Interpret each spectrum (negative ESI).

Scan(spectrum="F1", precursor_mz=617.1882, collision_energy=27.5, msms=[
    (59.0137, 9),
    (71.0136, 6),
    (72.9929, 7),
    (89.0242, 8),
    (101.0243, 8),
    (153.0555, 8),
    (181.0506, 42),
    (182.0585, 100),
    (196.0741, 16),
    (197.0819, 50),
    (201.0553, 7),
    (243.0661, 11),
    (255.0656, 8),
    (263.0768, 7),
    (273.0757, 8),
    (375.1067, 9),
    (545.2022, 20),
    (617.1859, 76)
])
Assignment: By mass alone: 101.0243 C4H5O3-, 89.0242 C3H5O3-, 72.9929 C2HO3-, 71.0136 C3H3O2-, 59.0137 C2H3O2-.

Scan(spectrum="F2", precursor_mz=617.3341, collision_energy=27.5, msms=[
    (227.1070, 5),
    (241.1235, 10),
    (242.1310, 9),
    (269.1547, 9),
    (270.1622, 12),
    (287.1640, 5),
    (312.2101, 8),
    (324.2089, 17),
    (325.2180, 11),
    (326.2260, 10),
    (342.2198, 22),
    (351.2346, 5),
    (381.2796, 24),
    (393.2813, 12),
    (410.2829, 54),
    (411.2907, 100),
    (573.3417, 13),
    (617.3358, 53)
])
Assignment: Best ion formula, uncertain: C34H49O10-.
Peak assignments: 227.1070 = C15H15O2-; 241.1235 = C16H17O2-; 269.1547 = C18H21O2-; 270.1622 = C18H22O2-•; 324.2089 = C22H28O2-•; 325.2180 = C22H29O2-; 342.2198 = C22H30O3-•; 351.2346 = C24H31O2-; 381.2796 = C26H37O2-; 393.2813 = C27H37O2-; 410.2829 = C27H38O3-•; 411.2907 = C27H39O3-; 573.3417 = C33H49O8- (loss of CO2); 617.3358 = precursor

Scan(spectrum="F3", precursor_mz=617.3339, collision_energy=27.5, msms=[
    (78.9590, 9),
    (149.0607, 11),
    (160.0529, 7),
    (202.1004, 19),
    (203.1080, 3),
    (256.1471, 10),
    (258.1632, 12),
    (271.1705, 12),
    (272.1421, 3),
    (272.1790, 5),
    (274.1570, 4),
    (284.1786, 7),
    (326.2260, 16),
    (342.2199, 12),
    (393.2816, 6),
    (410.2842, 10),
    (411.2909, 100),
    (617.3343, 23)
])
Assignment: Best ion formula, uncertain: C34H49O10-.
Peak assignments: 149.0607 = C9H9O2-; 202.1004 = C13H14O2-•; 256.1471 = C17H20O2-•; 258.1632 = C17H22O2-•; 271.1705 = C18H23O2-; 326.2260 = C22H30O2-•; 342.2199 = C22H30O3-•; 393.2816 = C27H37O2-; 411.2909 = C27H39O3-; 617.3343 = precursor

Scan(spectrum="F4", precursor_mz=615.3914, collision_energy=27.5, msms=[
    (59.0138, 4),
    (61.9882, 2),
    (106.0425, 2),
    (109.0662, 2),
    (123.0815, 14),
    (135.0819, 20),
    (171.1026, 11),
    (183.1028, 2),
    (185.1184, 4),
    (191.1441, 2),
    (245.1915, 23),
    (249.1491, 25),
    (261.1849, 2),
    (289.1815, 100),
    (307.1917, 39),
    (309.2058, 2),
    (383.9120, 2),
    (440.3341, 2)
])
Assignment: Best ion formula, uncertain: C36H55O8-.
Peak assignments: 123.0815 = C8H11O-; 135.0819 = C9H11O-; 171.1026 = C9H15O3-; 245.1915 = C17H25O-; 249.1491 = C15H21O3-; 289.1815 = C18H25O3-; 307.1917 = C18H27O4-

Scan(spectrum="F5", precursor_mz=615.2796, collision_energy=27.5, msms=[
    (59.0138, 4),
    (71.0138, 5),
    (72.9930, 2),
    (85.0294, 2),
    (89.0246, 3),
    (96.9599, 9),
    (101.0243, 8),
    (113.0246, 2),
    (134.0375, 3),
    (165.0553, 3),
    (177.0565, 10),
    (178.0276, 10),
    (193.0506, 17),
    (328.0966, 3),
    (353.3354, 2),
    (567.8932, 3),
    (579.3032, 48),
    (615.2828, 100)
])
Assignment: Precursor loses HCl to 579.3032. By mass alone: 113.0246 C5H5O3-, 101.0243 C4H5O3-, 89.0246 C3H5O3-, 71.0138 C3H3O2-, 59.0138 C2H3O2-.

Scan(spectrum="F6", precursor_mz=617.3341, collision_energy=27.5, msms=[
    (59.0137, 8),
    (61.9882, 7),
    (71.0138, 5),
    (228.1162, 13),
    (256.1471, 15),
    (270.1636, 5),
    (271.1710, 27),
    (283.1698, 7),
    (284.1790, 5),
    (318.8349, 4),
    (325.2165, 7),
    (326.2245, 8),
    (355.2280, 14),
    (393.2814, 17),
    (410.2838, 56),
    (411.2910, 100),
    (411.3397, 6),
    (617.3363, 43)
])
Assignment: C34H49O10-; most likely C34H50O10 as [M-H]-. No structure assigned.
Peak assignments: 59.0137 = C2H3O2-; 71.0138 = C3H3O2-; 228.1162 = C15H16O2-•; 256.1471 = C17H20O2-•; 271.1710 = C18H23O2-; 283.1698 = C19H23O2-; 325.2165 = C22H29O2-; 355.2280 = C23H31O3-; 393.2814 = C27H37O2-; 410.2838 = C27H38O3-•; 411.2910 = C27H39O3-; 617.3363 = precursor

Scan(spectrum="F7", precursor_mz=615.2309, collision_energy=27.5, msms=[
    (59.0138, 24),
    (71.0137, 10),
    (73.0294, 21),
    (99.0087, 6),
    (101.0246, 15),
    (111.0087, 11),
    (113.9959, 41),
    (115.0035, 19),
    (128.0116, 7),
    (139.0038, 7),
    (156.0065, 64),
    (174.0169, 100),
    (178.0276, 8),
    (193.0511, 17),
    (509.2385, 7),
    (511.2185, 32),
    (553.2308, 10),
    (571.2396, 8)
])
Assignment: Best ion formula, uncertain: C28H39O15-.
Peak assignments: 59.0138 = C2H3O2-; 71.0137 = C3H3O2-; 73.0294 = C3H5O2-; 99.0087 = C4H3O3-; 101.0246 = C4H5O3-; 111.0087 = C5H3O3-; 113.9959 = C4H2O4-•; 115.0035 = C4H3O4-; 156.0065 = C6H4O5-•; 174.0169 = C6H6O6-•; 193.0511 = C10H9O4-; 509.2385 = C26H37O10- (loss of C2H2O5); 511.2185 = C25H35O11- (loss of C3H4O4); 553.2308 = C27H37O12- (loss of CH2O3); 571.2396 = C27H39O13- (loss of CO2)

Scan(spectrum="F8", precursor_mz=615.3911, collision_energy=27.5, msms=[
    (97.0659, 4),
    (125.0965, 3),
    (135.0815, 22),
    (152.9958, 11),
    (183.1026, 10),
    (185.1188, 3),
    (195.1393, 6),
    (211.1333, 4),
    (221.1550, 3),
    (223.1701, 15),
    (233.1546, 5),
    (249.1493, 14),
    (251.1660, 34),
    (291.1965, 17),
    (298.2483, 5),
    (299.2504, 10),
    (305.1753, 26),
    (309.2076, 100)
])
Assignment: Best ion formula, uncertain: C36H55O8-.
Peak assignments: 97.0659 = C6H9O-; 135.0815 = C9H11O-; 183.1026 = C10H15O3-; 195.1393 = C12H19O2-; 223.1701 = C14H23O2-; 233.1546 = C15H21O2-; 249.1493 = C15H21O3-; 251.1660 = C15H23O3-; 291.1965 = C18H27O3-; 305.1753 = C18H25O4-; 309.2076 = C18H29O4-

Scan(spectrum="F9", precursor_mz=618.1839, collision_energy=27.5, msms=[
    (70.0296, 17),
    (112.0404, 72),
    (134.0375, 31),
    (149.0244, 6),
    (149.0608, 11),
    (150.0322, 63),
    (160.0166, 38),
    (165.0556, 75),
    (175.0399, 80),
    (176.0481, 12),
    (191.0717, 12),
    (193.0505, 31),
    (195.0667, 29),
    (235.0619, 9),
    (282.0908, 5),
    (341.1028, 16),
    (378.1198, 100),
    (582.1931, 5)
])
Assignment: Tentative formulas, best first: C29H32NO14- 0.65. The first would be C29H33NO14 as [M-H]-. Under C29H32NO14-: fragments: 378.1198 C18H20NO8-, 341.1028 C19H17O6-, 235.0619 C12H11O5-, 195.0667 C10H11O4-, 193.0505 C10H9O4-, 191.0717 C11H11O3-, 175.0399 C10H7O3-, 165.0556 C9H9O3-, 149.0608 C9H9O2-, 149.0244 C8H5O3-, 112.0404 C5H6NO2-, 70.0296 C3H4NO-.

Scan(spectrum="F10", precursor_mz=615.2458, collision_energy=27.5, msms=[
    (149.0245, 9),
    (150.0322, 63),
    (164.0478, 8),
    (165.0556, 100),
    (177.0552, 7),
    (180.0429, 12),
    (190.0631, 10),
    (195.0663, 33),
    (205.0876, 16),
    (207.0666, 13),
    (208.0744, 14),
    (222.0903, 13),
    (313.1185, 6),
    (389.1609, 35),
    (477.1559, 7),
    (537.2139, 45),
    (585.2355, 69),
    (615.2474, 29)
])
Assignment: Best ion formula, uncertain: C32H39O12-.
Peak assignments: 149.0245 = C8H5O3-; 150.0322 = C8H6O3-•; 165.0556 = C9H9O3-; 177.0552 = C10H9O3-; 180.0429 = C9H8O4-•; 190.0631 = C11H10O3-•; 195.0663 = C10H11O4-; 205.0876 = C12H13O3-; 207.0666 = C11H11O4-; 208.0744 = C11H12O4-•; 222.0903 = C12H14O4-•; 389.1609 = C21H25O7-; 537.2139 = C30H33O9- (loss of C2H6O3); 585.2355 = C31H37O11- (loss of CH2O); 615.2474 = precursor

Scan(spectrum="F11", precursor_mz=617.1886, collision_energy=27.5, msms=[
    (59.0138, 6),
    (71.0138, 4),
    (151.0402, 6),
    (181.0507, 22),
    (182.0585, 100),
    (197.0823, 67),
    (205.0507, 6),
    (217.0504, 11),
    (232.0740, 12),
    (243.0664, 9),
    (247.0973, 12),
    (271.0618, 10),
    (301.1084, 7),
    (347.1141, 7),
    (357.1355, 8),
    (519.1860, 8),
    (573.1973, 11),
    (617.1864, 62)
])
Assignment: Tentative formulas, best first: C30H33O14- 0.75. The first would be C30H34O14 as [M-H]-. Under C30H33O14-: fragment formulas: 573.1973 C29H33O12-, 519.1860 C26H31O11-, 357.1355 C20H21O6-, 347.1141 C18H19O7-, 301.1084 C17H17O5-, 271.0618 C15H11O5-, 247.0973 C14H15O4-, 243.0664 C14H11O4-, 217.0504 C12H9O4-, 205.0507 C11H9O4-, 197.0823 C10H13O4-, 181.0507 C9H9O4-, 151.0402 C8H7O3-, 59.0138 C2H3O2-.

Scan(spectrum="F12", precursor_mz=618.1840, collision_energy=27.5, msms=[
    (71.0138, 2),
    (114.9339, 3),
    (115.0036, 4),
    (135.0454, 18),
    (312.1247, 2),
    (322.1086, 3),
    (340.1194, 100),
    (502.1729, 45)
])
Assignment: Best ion formula, uncertain: C29H32NO14-.
Peak assignments: 115.0036 = C4H3O4-; 135.0454 = C8H7O2-; 340.1194 = C19H18NO5-; 502.1729 = C25H28NO10- (loss of C4H4O4)
Chance of each structure for C29H33NO14 [M-H]-: COc1ccc2c3c1OC1C(OC(=O)CC(OC(=O)C(C)O)C(=O)OC(CC(=O)O)C(=O)O)=CCC4(O)C(C2)N(C)CCC314 (0.12); other (0.88)

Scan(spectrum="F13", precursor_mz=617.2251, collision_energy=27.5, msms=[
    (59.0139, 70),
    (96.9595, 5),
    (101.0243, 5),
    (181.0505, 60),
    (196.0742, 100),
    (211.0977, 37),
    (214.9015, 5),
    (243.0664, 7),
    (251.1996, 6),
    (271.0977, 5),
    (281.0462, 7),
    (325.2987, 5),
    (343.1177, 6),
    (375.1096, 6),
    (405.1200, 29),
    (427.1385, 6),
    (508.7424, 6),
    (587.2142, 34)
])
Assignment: Precursor loses CH2O to 587.2142. Tentative formulas, best first: C31H37O13- 0.69. The first would be C31H38O13 as [M-H]-. Under C31H37O13-: peaks explained: 587.2142 C30H35O12-, 427.1385 C23H23O8-, 405.1200 C20H21O9-, 375.1096 C19H19O8-, 343.1177 C19H19O6-, 281.0462 C16H9O5-, 271.0977 C16H15O4-, 243.0664 C14H11O4-, 211.0977 C11H15O4-, 181.0505 C9H9O4-, 101.0243 C4H5O3-, 59.0139 C2H3O2-.

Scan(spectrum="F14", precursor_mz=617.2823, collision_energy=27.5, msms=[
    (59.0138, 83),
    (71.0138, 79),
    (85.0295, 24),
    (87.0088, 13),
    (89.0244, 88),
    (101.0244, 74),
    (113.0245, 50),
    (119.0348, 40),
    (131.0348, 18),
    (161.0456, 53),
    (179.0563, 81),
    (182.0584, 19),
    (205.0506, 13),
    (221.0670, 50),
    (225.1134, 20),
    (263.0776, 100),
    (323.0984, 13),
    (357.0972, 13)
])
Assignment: Tentative formulas, best first: C29H45O14- 0.84. Under C29H45O14-: fragments: 323.0984 C12H19O10-, 263.0776 C10H15O8-, 225.1134 C12H17O4-, 221.0670 C8H13O7-, 205.0506 C11H9O4-, 179.0563 C6H11O6-, 161.0456 C6H9O5-, 131.0348 C5H7O4-, 119.0348 C4H7O4-, 113.0245 C5H5O3-, 101.0244 C4H5O3-, 89.0244 C3H5O3-, 87.0088 C3H3O3-, 85.0295 C4H5O2-, 71.0138 C3H3O2-, 59.0138 C2H3O2-. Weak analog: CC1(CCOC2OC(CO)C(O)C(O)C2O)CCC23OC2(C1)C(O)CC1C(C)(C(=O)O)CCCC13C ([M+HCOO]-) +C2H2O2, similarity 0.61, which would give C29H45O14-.

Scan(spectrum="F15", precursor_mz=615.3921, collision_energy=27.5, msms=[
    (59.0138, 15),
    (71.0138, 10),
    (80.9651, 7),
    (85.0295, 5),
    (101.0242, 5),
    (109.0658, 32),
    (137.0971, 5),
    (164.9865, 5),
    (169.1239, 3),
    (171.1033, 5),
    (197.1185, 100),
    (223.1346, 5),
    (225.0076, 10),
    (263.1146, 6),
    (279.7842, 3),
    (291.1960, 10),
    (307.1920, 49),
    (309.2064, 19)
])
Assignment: By mass alone: 109.0658 C7H9O-, 71.0138 C3H3O2-, 59.0138 C2H3O2-. Tentative formulas, best first: C33H59O8S- 0.45.

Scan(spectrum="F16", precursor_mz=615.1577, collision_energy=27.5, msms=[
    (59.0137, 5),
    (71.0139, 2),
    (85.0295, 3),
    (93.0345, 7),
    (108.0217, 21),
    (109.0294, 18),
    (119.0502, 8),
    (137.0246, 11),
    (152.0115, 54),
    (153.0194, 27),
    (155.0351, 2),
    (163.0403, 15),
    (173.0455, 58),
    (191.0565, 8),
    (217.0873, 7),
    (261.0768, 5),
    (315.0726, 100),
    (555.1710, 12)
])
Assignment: Tentative formulas, best first: C26H31O17- 0.84. The first would be C26H32O17 as [M-H]-. Under C26H31O17-: peaks explained: 315.0726 C13H15O9-, 261.0768 C14H13O5-, 217.0873 C13H13O3-, 191.0565 C7H11O6-, 173.0455 C7H9O5-, 163.0403 C9H7O3-, 153.0194 C7H5O4-, 137.0246 C7H5O3-, 119.0502 C8H7O-, 109.0294 C6H5O2-, 93.0345 C6H5O-, 59.0137 C2H3O2-.

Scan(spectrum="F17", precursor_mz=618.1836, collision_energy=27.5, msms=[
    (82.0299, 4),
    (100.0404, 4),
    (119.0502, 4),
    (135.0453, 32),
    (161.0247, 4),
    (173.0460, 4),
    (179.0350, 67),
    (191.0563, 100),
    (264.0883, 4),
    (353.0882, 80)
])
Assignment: Tentative formulas, best first: C29H32NO14- 0.85. The first would be C29H33NO14 as [M-H]-. Under C29H32NO14-: assigned ions: 353.0882 C16H17O9-, 264.0883 C13H14NO5-, 191.0563 C7H11O6-, 179.0350 C9H7O4-, 173.0460 C7H9O5-, 135.0453 C8H7O2-, 119.0502 C8H7O-.

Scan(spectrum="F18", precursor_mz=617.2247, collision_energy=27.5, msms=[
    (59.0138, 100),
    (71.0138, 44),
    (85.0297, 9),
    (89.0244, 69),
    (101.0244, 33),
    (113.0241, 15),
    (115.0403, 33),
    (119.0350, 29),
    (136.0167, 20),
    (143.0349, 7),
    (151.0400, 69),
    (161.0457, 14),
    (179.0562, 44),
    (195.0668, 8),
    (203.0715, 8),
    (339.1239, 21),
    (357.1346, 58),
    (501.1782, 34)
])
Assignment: Best ion formula, uncertain: C31H37O13-.
Peak assignments: 59.0138 = C2H3O2-; 71.0138 = C3H3O2-; 85.0297 = C4H5O2-; 89.0244 = C3H5O3-; 101.0244 = C4H5O3-; 113.0241 = C5H5O3-; 115.0403 = C5H7O3-; 119.0350 = C4H7O4-; 136.0167 = C7H4O3-•; 143.0349 = C6H7O4-; 151.0400 = C8H7O3-; 161.0457 = C6H9O5-; 179.0562 = C6H11O6-; 195.0668 = C10H11O4-; 203.0715 = C12H11O3-; 339.1239 = C20H19O5-; 357.1346 = C20H21O6-; 501.1782 = C26H29O10- (loss of C5H8O3)

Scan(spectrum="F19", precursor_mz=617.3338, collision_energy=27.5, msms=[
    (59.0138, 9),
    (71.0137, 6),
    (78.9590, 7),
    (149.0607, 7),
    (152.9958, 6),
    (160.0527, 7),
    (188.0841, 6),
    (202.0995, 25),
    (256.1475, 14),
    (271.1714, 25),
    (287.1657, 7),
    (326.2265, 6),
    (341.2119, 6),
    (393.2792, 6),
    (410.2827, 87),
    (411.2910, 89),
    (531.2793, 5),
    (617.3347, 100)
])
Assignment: C34H49O10-; most likely C34H50O10 as [M-H]-. No structure assigned.
Peak assignments: 59.0138 = C2H3O2-; 71.0137 = C3H3O2-; 149.0607 = C9H9O2-; 202.0995 = C13H14O2-•; 256.1475 = C17H20O2-•; 271.1714 = C18H23O2-; 287.1657 = C18H23O3-; 341.2119 = C22H29O3-; 393.2792 = C27H37O2-; 410.2827 = C27H38O3-•; 411.2910 = C27H39O3-; 617.3347 = precursor

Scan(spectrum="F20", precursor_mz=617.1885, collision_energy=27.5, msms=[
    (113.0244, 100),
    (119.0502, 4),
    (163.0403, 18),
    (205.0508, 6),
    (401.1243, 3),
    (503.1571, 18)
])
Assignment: Tentative formulas, best first: C30H33O14- 0.87. The first would be C30H34O14 as [M-H]-. Under C30H33O14-: fragments: 503.1571 C25H27O11-, 205.0508 C11H9O4-, 163.0403 C9H7O3-, 119.0502 C8H7O-, 113.0244 C5H5O3-.

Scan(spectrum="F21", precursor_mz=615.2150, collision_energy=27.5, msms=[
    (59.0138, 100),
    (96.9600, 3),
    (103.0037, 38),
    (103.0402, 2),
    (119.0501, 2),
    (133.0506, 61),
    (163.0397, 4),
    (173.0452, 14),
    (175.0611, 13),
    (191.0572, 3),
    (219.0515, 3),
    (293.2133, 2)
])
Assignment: By mass alone: 103.0037 C3H3O4-, 59.0138 C2H3O2-. Tentative formulas, best first: C25H35N4O14- 0.38.

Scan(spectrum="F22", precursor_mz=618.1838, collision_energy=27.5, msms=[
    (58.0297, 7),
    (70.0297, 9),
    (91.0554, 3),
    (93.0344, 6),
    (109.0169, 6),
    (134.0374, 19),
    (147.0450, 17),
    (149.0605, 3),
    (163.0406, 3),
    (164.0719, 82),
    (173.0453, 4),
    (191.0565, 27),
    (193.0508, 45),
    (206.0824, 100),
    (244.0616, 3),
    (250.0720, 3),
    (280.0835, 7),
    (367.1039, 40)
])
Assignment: Tentative formulas, best first: C29H32NO14- 0.78. The first would be C29H33NO14 as [M-H]-. Under C29H32NO14-: main product ions: 367.1039 C17H19O9-, 280.0835 C13H14NO6-, 206.0824 C11H12NO3-, 193.0508 C10H9O4-, 191.0565 C7H11O6-, 164.0719 C9H10NO2-, 147.0450 C9H7O2-, 93.0344 C6H5O-, 70.0297 C3H4NO-, 58.0297 C2H4NO-.

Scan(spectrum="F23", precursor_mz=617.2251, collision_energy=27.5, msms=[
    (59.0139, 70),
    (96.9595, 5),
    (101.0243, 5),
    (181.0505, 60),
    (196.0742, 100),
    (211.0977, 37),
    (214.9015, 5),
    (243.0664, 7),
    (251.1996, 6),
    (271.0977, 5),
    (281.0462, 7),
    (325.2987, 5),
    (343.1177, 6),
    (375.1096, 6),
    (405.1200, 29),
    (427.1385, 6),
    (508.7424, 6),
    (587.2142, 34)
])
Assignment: Precursor loses CH2O to 587.2142. Tentative formulas, best first: C31H37O13- 0.69. The first would be C31H38O13 as [M-H]-. Under C31H37O13-: main product ions: 587.2142 C30H35O12-, 427.1385 C23H23O8-, 405.1200 C20H21O9-, 375.1096 C19H19O8-, 343.1177 C19H19O6-, 281.0462 C16H9O5-, 271.0977 C16H15O4-, 243.0664 C14H11O4-, 211.0977 C11H15O4-, 181.0505 C9H9O4-, 101.0243 C4H5O3-, 59.0139 C2H3O2-.

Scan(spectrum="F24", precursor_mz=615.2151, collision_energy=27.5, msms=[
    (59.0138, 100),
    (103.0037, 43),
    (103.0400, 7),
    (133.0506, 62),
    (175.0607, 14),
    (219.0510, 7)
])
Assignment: Tentative formulas, best first: C24H39O18- 0.83; C25H35N4O14- 0.13. Under C24H39O18-: main product ions: 219.0510 C8H11O7-, 175.0607 C7H11O5-, 133.0506 C5H9O4-, 103.0400 C4H7O3-, 103.0037 C3H3O4-, 59.0138 C2H3O2-.

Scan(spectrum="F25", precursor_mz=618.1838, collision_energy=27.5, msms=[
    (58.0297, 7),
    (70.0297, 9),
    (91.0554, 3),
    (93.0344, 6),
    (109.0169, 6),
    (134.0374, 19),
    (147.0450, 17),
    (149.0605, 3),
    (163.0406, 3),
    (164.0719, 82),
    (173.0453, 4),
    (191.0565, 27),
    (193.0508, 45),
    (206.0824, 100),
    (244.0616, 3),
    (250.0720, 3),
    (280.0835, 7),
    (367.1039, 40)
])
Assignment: Tentative formulas, best first: C29H32NO14- 0.78. The first would be C29H33NO14 as [M-H]-. Under C29H32NO14-: fragments: 367.1039 C17H19O9-, 280.0835 C13H14NO6-, 206.0824 C11H12NO3-, 193.0508 C10H9O4-, 191.0565 C7H11O6-, 164.0719 C9H10NO2-, 147.0450 C9H7O2-, 93.0344 C6H5O-, 70.0297 C3H4NO-, 58.0297 C2H4NO-.

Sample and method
Organism listed for the study: Coptis chinensis
Acquired on: Q Exactive
Dataset: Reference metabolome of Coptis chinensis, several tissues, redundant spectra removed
